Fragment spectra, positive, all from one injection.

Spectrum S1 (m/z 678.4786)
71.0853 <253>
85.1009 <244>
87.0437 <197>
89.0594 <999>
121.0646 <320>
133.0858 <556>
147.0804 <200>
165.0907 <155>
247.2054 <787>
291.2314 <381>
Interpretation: [M+NH4]+ of C35H64O11; a weak lead is CCCCCCCCCc1ccc(OCCOCCOCCOCCOCCOCCOCCOCCOCCOCCO)cc1 or something close to it. Retention time: 1159 s.
Assigned peaks: 71.0853 C5H11+; 85.1009 C6H13+; 87.0437 C4H7O2+; 89.0594 C4H9O2+; 121.0646 C8H9O+; 133.0858 C6H13O3+; 147.0804 C10H11O+; 165.0907 C10H13O2+; 247.2054 C17H27O+; 291.2314 C19H31O2+
Chance of each structure for C35H64O11 [M+NH4]+: CCCCCCCCCc1ccc(OCCOCCOCCOCCOCCOCCOCCOCCOCCOCCO)cc1: 0.17; CCCCCCC(C)(C)c1ccc(OCCOCCOCCOCCOCCOCCOCCOCCOCCOCCO)cc1: 0.14; CC(C)CC(C)CC(C)c1ccc(OCCOCCOCCOCCOCCOCCOCCOCCOCCOCCO)cc1: 0.06; none of these: 0.63

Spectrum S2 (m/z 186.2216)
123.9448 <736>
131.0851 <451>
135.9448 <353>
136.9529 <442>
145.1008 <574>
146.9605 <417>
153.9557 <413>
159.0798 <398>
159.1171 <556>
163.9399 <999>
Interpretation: Best ion formula, uncertain: C12H28N+. This spectrum alone may not be enough to confirm it. Much of the strong signal is not assigned to this ion. Retention time: 1503 s.

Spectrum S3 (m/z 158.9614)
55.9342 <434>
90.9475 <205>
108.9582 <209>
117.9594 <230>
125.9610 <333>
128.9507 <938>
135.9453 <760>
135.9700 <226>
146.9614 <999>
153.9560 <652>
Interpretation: Likely inorganic or metal-containing ion. Retention time: 1502 s.

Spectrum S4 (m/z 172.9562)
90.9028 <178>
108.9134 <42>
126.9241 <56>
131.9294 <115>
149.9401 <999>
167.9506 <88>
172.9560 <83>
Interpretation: Likely inorganic or metal-containing ion. Retention time: 1497 s.

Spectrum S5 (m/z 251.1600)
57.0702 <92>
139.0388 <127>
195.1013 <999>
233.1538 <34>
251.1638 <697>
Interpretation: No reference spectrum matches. No confident formula. Low-mass fragments fit 57.0702 C4H9+. Retention time: 1604 s.

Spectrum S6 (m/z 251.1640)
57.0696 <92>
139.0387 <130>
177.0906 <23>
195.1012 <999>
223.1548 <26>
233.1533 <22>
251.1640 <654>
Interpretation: [M+H]+ of C15H22O3; a weak lead is 3,5-Di-Tert-Butyl-4-Hydroxybenzoic Acid, CC(C)(C)c1cc(C(=O)O)cc(C(C)(C)C)c1O or something close to it. Retention time: 1523 s.
Assigned peaks: 57.0696 C4H9+; 139.0387 C7H7O3+; 195.1012 C11H15O3+; 251.1640 C15H23O3+ precursor
Chance of each structure for C15H22O3 [M+H]+: 3,5-Di-Tert-Butyl-4-Hydroxybenzoic Acid, CC(C)(C)c1cc(C(=O)O)cc(C(C)(C)C)c1O: 0.29; none of these: 0.71

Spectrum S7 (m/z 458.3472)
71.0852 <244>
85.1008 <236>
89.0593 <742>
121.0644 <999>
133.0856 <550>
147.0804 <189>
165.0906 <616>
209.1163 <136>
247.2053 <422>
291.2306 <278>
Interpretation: [M+NH4]+ of C25H44O6; a weak lead is CCCCCCCCCc1ccc(OCCOCCOCCOCCOCCO)cc1 or something close to it. Class: Benzene and substituted derivatives. Retention time: 1168 s.
Assigned peaks: 71.0852 C5H11+; 85.1008 C6H13+; 121.0644 C8H9O+; 147.0804 C10H11O+; 165.0906 C10H13O2+; 209.1163 C12H17O3+; 247.2053 C17H27O+
Chance of each structure for C25H44O6 [M+NH4]+: CCCCCCCCCc1ccc(OCCOCCOCCOCCOCCO)cc1: 0.17; CCCCCCC(C)(C)c1ccc(OCCOCCOCCOCCOCCO)cc1: 0.13; none of these: 0.70

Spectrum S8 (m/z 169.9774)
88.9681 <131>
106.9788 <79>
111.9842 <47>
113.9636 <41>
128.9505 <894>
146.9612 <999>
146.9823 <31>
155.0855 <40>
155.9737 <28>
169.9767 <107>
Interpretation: Likely inorganic or metal-containing ion. Retention time: 1501 s.

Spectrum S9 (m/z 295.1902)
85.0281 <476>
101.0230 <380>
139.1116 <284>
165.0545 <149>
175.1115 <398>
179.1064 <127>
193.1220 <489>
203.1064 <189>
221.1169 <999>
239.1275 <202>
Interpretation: Likely formula C17H26O4 ([M+H]+, ion C17H27O4+). Retention time: 1531 s.
Assigned peaks: 85.0281 C4H5O2+; 101.0230 C4H5O3+; 139.1116 C9H15O+; 165.0545 C9H9O3+; 175.1115 C12H15O+; 179.1064 C11H15O2+; 193.1220 C12H17O2+; 221.1169 C13H17O3+; 239.1275 C13H19O4+

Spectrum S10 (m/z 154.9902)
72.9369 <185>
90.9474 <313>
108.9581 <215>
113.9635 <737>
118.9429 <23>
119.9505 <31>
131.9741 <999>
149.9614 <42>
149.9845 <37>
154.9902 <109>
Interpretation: Likely inorganic or metal-containing ion. Retention time: 1497 s.

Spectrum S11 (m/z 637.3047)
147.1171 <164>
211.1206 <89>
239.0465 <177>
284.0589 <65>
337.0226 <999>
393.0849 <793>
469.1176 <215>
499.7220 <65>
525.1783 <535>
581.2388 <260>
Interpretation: [M+H]+ of C33H50O8P2; best candidate, uncertain: CC(C)(C)c1ccc(OP2(=O)OCC3(CO2)COP(=O)(Oc2ccc(C(C)(C)C)cc2C(C)(C)C)OC3)c(C(C)(C)C)c1. Retention time: 1251 s.
Assigned peaks: 147.1171 C11H15+; 239.0465 C11H12O4P+; 337.0226 C11H15O8P2+; 393.0849 C15H23O8P2+; 469.1176 C21H27O8P2+; 525.1783 C25H35O8P2+
Chance of each structure for C33H50O8P2 [M+H]+: CC(C)(C)c1ccc(OP2(=O)OCC3(CO2)COP(=O)(Oc2ccc(C(C)(C)C)cc2C(C)(C)C)OC3)c(C(C)(C)C)c1: 0.63; none of these: 0.37

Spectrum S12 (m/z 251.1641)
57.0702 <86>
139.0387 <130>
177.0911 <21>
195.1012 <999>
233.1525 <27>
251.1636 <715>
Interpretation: [M+H]+ of C15H22O3; a weak lead is 3,5-Di-Tert-Butyl-4-Hydroxybenzoic Acid, CC(C)(C)c1cc(C(=O)O)cc(C(C)(C)C)c1O or something close to it. Retention time: 1613 s.
Assigned peaks: 57.0702 C4H9+; 139.0387 C7H7O3+; 195.1012 C11H15O3+; 251.1636 C15H23O3+ precursor
Chance of each structure for C15H22O3 [M+H]+: 3,5-Di-Tert-Butyl-4-Hydroxybenzoic Acid, CC(C)(C)c1cc(C(=O)O)cc(C(C)(C)C)c1O: 0.29; none of these: 0.71

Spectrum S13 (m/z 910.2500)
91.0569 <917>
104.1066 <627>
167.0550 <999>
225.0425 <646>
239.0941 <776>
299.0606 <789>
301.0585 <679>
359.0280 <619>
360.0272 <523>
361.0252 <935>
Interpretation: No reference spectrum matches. No confident formula. Low-mass fragments fit 104.1066 C5H14NO+. Retention time: 1425 s.

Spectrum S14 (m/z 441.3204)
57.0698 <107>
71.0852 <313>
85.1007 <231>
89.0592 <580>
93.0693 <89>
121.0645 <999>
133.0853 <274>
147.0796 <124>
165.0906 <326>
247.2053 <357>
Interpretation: [M+H]+ of C25H44O6; a weak lead is CCCCCCCCCc1ccc(OCCOCCOCCOCCOCCO)cc1 or something close to it. Retention time: 1167 s.
Assigned peaks: 57.0698 C4H9+; 71.0852 C5H11+; 85.1007 C6H13+; 93.0693 C7H9+; 121.0645 C8H9O+; 147.0796 C10H11O+; 165.0906 C10H13O2+; 247.2053 C17H27O+
Chance of each structure for C25H44O6 [M+H]+: CCCCCCCCCc1ccc(OCCOCCOCCOCCOCCO)cc1: 0.28; CCCCCCC(C)(C)c1ccc(OCCOCCOCCOCCOCCO)cc1: 0.14; none of these: 0.58

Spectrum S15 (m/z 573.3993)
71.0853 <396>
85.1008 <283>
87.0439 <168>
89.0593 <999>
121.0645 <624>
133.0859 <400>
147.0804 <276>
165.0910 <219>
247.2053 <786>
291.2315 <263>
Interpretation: [M+H]+ of C31H56O9; a weak lead is CCCCCCCCCc1ccc(OCCOCCOCCOCCOCCOCCOCCOCCO)cc1 or something close to it. Retention time: 1163 s.
Assigned peaks: 71.0853 C5H11+; 85.1008 C6H13+; 87.0439 C4H7O2+; 121.0645 C8H9O+; 147.0804 C10H11O+; 165.0910 C10H13O2+; 247.2053 C17H27O+; 291.2315 C19H31O2+
Chance of each structure for C31H56O9 [M+H]+: CCCCCCCCCc1ccc(OCCOCCOCCOCCOCCOCCOCCOCCO)cc1: 0.25; CCCCCCC(C)(C)c1ccc(OCCOCCOCCOCCOCCOCCOCCOCCO)cc1: 0.06; CCC(C)CCC(CC)c1ccc(OCCOCCOCCOCCOCCOCCOCCOCCO)cc1: 0.03; none of these: 0.66

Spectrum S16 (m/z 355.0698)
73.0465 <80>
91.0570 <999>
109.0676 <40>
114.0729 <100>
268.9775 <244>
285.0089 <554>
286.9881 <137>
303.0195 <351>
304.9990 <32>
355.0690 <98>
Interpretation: Likely siloxane background ion. Retention time: 1517 s.

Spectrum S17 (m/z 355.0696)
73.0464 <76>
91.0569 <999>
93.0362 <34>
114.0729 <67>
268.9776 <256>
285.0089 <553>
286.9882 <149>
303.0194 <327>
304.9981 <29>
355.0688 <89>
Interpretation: Likely siloxane background ion. Retention time: 1616 s.

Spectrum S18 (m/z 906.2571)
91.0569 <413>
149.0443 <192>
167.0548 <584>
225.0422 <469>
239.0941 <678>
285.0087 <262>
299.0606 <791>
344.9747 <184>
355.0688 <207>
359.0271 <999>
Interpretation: Likely siloxane background ion. Retention time: 1471 s.

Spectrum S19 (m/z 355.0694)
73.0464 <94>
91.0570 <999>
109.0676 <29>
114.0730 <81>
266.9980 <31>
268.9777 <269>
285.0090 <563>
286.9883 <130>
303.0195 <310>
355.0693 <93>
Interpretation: Likely siloxane background ion. Retention time: 1302 s.

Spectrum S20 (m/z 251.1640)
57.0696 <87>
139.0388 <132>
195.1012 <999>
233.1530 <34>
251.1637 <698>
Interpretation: [M+H]+ of C15H22O3; a weak lead is 3,5-Di-Tert-Butyl-4-Hydroxybenzoic Acid, CC(C)(C)c1cc(C(=O)O)cc(C(C)(C)C)c1O or something close to it. Retention time: 1566 s.
Assigned peaks: 57.0696 C4H9+; 139.0388 C7H7O3+; 195.1012 C11H15O3+; 251.1637 C15H23O3+ precursor
Chance of each structure for C15H22O3 [M+H]+: 3,5-Di-Tert-Butyl-4-Hydroxybenzoic Acid, CC(C)(C)c1cc(C(=O)O)cc(C(C)(C)C)c1O: 0.29; none of these: 0.71

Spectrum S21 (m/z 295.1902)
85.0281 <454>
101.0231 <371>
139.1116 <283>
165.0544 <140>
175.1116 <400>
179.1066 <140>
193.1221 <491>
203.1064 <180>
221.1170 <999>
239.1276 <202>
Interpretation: Likely formula C17H26O4 ([M+H]+, ion C17H27O4+). Retention time: 1557 s.
Assigned peaks: 85.0281 C4H5O2+; 101.0231 C4H5O3+; 139.1116 C9H15O+; 165.0544 C9H9O3+; 175.1116 C12H15O+; 179.1066 C11H15O2+; 193.1221 C12H17O2+; 221.1170 C13H17O3+; 239.1276 C13H19O4+

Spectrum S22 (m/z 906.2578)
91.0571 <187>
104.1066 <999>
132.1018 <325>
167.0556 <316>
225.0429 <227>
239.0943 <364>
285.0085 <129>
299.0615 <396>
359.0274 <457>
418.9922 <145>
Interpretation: Likely siloxane background ion. This scan alone may not settle the call. Retention time: 1279 s.

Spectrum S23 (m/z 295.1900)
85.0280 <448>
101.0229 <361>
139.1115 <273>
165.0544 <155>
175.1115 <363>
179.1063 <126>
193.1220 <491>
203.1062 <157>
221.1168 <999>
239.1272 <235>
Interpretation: Likely formula C17H26O4 ([M+H]+, ion C17H27O4+). Retention time: 1494 s.
Assigned peaks: 85.0280 C4H5O2+; 101.0229 C4H5O3+; 139.1115 C9H15O+; 165.0544 C9H9O3+; 175.1115 C12H15O+; 179.1063 C11H15O2+; 193.1220 C12H17O2+; 221.1168 C13H17O3+; 239.1272 C13H19O4+

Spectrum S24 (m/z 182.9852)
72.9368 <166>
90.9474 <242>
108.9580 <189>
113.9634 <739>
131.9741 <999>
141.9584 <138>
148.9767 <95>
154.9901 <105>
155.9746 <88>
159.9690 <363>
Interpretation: Likely inorganic or metal-containing ion. Retention time: 1499 s.

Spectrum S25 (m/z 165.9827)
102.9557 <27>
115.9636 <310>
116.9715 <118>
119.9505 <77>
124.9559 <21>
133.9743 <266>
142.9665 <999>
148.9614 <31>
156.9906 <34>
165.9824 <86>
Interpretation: Likely inorganic or metal-containing ion. Retention time: 1496 s.

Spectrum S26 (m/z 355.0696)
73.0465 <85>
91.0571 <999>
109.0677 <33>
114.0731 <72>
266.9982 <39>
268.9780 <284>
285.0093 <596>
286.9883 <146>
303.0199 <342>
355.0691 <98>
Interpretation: Likely siloxane background ion. Retention time: 1590 s.

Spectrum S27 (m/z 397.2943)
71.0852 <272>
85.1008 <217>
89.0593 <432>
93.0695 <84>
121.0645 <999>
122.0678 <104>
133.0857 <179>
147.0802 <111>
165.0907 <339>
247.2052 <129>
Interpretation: [M+H]+ of C23H40O5; a weak lead is nonoxynol 4, CCCCCCCCCc1ccc(OCCOCCOCCOCCO)cc1 or something close to it. Retention time: 1169 s.
Assigned peaks: 71.0852 C5H11+; 85.1008 C6H13+; 93.0695 C7H9+; 121.0645 C8H9O+; 147.0802 C10H11O+; 165.0907 C10H13O2+; 247.2052 C17H27O+
Chance of each structure for C23H40O5 [M+H]+: CCCCCCC(C)(C)c1ccc(OCCOCCOCCOCCO)cc1: 0.17; nonoxynol 4, CCCCCCCCCc1ccc(OCCOCCOCCOCCO)cc1: 0.15; none of these: 0.68

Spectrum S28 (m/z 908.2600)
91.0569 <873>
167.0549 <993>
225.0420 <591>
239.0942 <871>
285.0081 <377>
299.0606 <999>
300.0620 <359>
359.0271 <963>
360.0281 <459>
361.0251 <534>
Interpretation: Likely siloxane background ion. This scan alone may not settle the call. Retention time: 1474 s.

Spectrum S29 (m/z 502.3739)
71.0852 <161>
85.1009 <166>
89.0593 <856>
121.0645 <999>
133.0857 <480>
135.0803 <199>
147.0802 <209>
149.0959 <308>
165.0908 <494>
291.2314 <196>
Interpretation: [M+NH4]+ of C27H48O7; a weak lead is CCCCCCCCCc1ccc(OCCOCCOCCOCCOCCOCCO)cc1 or something close to it. Retention time: 1176 s.
Assigned peaks: 71.0852 C5H11+; 85.1009 C6H13+; 121.0645 C8H9O+; 135.0803 C9H11O+; 147.0802 C10H11O+; 149.0959 C10H13O+; 165.0908 C10H13O2+
Chance of each structure for C27H48O7 [M+NH4]+: CCCCCCC(C)(C)c1ccc(OCCOCCOCCOCCOCCOCCO)cc1: 0.21; CCCCCCCCCc1ccc(OCCOCCOCCOCCOCCOCCO)cc1: 0.14; none of these: 0.65

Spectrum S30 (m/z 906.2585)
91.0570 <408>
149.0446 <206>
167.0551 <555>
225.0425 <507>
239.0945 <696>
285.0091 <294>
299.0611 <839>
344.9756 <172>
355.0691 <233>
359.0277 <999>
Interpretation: Likely siloxane background ion. Retention time: 1409 s.

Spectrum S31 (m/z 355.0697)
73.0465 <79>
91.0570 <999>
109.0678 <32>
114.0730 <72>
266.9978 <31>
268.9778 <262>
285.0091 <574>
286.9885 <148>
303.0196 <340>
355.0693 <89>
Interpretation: Likely siloxane background ion. Retention time: 1544 s.

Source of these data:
Source: Ostreopsis
MS platform: LTQ Orbitrap Elite
Preparation in this study: Culture supernatant extracted by solid phase extraction on PPL at pH 2 or pH 8, eluted with methanol; LC-MS/MS on LTQ Orbitrap Elite, HCD 25 fragmentation in some runs.
Material: culture supernatant
Extract: PPL solid phase extraction at pH 8
Data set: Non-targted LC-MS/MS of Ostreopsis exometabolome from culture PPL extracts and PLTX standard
Tags: Ostreopsis, DOM, exometabolome
